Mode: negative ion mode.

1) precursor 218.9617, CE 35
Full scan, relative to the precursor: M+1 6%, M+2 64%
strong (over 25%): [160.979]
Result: Tentative composition C8H5Cl2O3-. Some main peaks are unassigned, so the spectrum may be mixed. RT 40.7 min.

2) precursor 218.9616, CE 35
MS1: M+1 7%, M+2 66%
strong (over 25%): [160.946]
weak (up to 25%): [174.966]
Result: Tentative composition C8H5Cl2O3-. This scan alone may not settle the call. Some main peaks are unassigned, so the spectrum may be mixed. RT 40.8 min.

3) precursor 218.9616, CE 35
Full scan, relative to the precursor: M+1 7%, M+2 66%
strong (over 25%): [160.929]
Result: Composition C8H5Cl2O3-; not identified further. This scan alone may not settle the call. Some main peaks are unassigned, so the spectrum may be mixed. RT 40.8 min.

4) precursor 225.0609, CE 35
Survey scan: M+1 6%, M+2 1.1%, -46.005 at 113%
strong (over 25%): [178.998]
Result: Tentative composition C7H13O8-. Some main peaks are unassigned, so the spectrum may be mixed. RT 40.8 min.

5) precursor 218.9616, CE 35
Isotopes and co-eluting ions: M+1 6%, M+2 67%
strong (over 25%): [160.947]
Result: Tentative composition C8H5Cl2O3-. This scan alone may not settle the call. Some main peaks are unassigned, so the spectrum may be mixed. RT 40.8 min.

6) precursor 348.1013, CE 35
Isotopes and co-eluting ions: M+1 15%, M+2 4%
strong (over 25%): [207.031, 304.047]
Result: [M-H]- of C16H19N3O4S; a weak lead is Ampicillin, CC1(C)SC2C(NC(=O)C(N)c3ccccc3)C(=O)N2C1C(=O)O or something close to it. This scan alone may not settle the call. (p = 0.68). RT 40.8 min.
Candidates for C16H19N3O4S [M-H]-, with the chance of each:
0.68 Ampicillin, CC1(C)SC2C(NC(=O)C(N)c3ccccc3)C(=O)N2C1C(=O)O
0.03 Penicillin T, CC1(C)SC2C(NC(=O)Cc3ccc(N)cc3)C(=O)N2C1C(=O)O
0.29 other

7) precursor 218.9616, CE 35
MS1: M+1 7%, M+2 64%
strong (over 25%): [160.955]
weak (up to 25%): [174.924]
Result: Tentative composition C8H5Cl2O3-. Some main peaks are unassigned, so the spectrum may be mixed. RT 40.8 min.

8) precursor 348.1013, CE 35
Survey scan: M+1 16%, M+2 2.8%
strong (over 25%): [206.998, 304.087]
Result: [M-H]- of C16H19N3O4S; a weak lead is Ampicillin, CC1(C)SC2C(NC(=O)C(N)c3ccccc3)C(=O)N2C1C(=O)O or something close to it. This scan alone may not settle the call. (p = 0.68). RT 40.8 min.
Candidates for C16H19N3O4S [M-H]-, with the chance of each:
0.68 Ampicillin, CC1(C)SC2C(NC(=O)C(N)c3ccccc3)C(=O)N2C1C(=O)O
0.03 Penicillin T, CC1(C)SC2C(NC(=O)Cc3ccc(N)cc3)C(=O)N2C1C(=O)O
0.29 other

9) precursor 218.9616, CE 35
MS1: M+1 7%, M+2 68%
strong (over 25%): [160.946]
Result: Tentative composition C8H5Cl2O3-. This scan alone may not settle the call. Some main peaks are unassigned, so the spectrum may be mixed. RT 40.9 min.

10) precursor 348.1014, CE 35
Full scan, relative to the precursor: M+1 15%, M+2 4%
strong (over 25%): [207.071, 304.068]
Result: Tentative composition C16H18N3O4S-. This scan alone may not settle the call. RT 40.9 min.

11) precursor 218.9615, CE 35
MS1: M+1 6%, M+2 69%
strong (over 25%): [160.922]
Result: Composition C8H5Cl2O3-; not identified further. This scan alone may not settle the call. Some main peaks are unassigned, so the spectrum may be mixed. RT 40.9 min.

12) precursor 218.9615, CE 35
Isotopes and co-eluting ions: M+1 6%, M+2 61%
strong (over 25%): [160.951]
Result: Composition C8H5Cl2O3-; not identified further. Some main peaks are unassigned, so the spectrum may be mixed. RT 40.9 min.

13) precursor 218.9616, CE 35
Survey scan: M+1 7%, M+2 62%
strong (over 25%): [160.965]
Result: Composition C8H5Cl2O3-; not identified further. This scan alone may not settle the call. Some main peaks are unassigned, so the spectrum may be mixed. RT 41.0 min.

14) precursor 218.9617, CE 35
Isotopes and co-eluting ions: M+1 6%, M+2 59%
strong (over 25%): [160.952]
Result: Tentatively 2,4-Dichlorophenoxyacetic acid, O=C(O)COc1ccc(Cl)cc1Cl (C8H6Cl2O3, [M-H]-). Some main peaks are unassigned, so the spectrum may be mixed. RT 41.0 min.

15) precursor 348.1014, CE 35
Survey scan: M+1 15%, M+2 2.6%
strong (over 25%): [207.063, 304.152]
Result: Tentative composition C16H18N3O4S-. This scan alone may not settle the call. Some main peaks are unassigned, so the spectrum may be mixed. RT 41.0 min.

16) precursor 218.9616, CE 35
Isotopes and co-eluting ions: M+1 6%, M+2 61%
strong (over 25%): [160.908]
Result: Composition C8H5Cl2O3-; not identified further. This scan alone may not settle the call. Some main peaks are unassigned, so the spectrum may be mixed. RT 41.0 min.

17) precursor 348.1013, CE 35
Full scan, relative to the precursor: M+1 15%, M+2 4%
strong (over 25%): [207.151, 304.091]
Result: Tentative composition C16H18N3O4S-. This scan alone may not settle the call. Some main peaks are unassigned, so the spectrum may be mixed. RT 41.0 min.

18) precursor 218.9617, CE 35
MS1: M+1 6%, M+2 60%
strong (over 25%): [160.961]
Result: Composition C8H5Cl2O3-; not identified further. Some main peaks are unassigned, so the spectrum may be mixed. RT 41.0 min.

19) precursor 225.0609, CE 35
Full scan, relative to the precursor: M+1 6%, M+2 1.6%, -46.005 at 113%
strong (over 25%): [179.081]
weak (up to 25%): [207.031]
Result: Tentative composition C7H13O8-. This scan alone may not settle the call. Some main peaks are unassigned, so the spectrum may be mixed. RT 41.1 min.

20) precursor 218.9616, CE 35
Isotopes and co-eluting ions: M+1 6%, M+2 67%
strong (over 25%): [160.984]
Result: Tentative composition C8H5Cl2O3-. Some main peaks are unassigned, so the spectrum may be mixed. RT 41.1 min.

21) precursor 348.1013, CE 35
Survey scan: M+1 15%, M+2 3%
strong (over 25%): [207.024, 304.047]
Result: [M-H]- of C16H19N3O4S; a weak lead is Ampicillin, CC1(C)SC2C(NC(=O)C(N)c3ccccc3)C(=O)N2C1C(=O)O or something close to it. This scan alone may not settle the call. (p = 0.68). RT 41.1 min.
Candidates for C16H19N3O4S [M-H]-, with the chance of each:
0.68 Ampicillin, CC1(C)SC2C(NC(=O)C(N)c3ccccc3)C(=O)N2C1C(=O)O
0.03 Penicillin T, CC1(C)SC2C(NC(=O)Cc3ccc(N)cc3)C(=O)N2C1C(=O)O
0.29 other
Peaks:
207.024 C9H7N2O2S-

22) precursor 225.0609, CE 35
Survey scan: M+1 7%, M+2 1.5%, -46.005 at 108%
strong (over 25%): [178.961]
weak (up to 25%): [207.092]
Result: Tentative composition C7H13O8-. This scan alone may not settle the call. Some main peaks are unassigned, so the spectrum may be mixed. RT 41.1 min.

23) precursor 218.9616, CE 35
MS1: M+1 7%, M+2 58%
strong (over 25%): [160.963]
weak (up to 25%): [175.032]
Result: Composition C8H5Cl2O3-; not identified further. Some main peaks are unassigned, so the spectrum may be mixed. RT 41.1 min.

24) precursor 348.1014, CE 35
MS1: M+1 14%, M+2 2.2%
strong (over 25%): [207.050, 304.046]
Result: [M-H]- of C16H19N3O4S; a weak lead is Ampicillin, CC1(C)SC2C(NC(=O)C(N)c3ccccc3)C(=O)N2C1C(=O)O or something close to it. This scan alone may not settle the call. (p = 0.68). RT 41.1 min.
Candidates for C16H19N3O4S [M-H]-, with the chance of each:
0.68 Ampicillin, CC1(C)SC2C(NC(=O)C(N)c3ccccc3)C(=O)N2C1C(=O)O
0.03 Penicillin T, CC1(C)SC2C(NC(=O)Cc3ccc(N)cc3)C(=O)N2C1C(=O)O
0.29 other
Peaks:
207.050 C11H11O2S-

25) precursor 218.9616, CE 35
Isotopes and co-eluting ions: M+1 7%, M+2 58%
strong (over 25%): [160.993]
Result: Tentative composition C8H5Cl2O3-. This scan alone may not settle the call. Some main peaks are unassigned, so the spectrum may be mixed. RT 41.1 min.

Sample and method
Listed for the study as a whole: Jatropha curcas, blank sample
Mass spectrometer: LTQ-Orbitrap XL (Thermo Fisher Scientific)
This injection: tissue: fruit; organism: Jatropha curcas; dev stage: stage 3; isolate: KDRI2022_SE15_JC0003
Data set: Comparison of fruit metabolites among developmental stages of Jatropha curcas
